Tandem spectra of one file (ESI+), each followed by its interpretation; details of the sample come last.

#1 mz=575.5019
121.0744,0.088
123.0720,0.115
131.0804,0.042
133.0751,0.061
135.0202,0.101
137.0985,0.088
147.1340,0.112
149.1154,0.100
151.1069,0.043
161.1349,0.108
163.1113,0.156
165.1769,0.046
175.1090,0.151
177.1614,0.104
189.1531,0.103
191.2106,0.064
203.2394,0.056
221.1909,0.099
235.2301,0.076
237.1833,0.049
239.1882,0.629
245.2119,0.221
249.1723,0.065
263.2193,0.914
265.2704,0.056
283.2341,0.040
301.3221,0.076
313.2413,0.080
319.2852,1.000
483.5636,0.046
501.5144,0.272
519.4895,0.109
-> Best ion formula, uncertain: C37H67O4+. tR 42.3 min.

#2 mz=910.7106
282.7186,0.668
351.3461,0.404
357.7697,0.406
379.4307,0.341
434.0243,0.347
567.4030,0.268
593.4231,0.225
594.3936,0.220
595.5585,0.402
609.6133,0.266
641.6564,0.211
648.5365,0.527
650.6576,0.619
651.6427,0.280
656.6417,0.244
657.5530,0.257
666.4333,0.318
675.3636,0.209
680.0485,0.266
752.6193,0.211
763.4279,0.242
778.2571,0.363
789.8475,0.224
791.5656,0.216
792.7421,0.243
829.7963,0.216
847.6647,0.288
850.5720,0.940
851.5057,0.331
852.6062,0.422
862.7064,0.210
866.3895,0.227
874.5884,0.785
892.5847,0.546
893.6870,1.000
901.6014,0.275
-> Losses from the precursor: NH3 to 893.6870, CH4S to 862.7064. Formula: undetermined. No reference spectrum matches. tR 42.3 min.

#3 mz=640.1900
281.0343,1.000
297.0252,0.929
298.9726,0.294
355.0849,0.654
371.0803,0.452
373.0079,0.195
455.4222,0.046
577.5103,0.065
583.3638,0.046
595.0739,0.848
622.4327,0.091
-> Reads as siloxane background ion. This scan alone may not settle the call. Estimated probability 0.93. tR 42.2 min.

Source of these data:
Source: Mus musculus
Acquired on: LTQ Orbitrap Velos
Time: 2 days
Method: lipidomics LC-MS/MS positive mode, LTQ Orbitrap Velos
Material: lung
Project: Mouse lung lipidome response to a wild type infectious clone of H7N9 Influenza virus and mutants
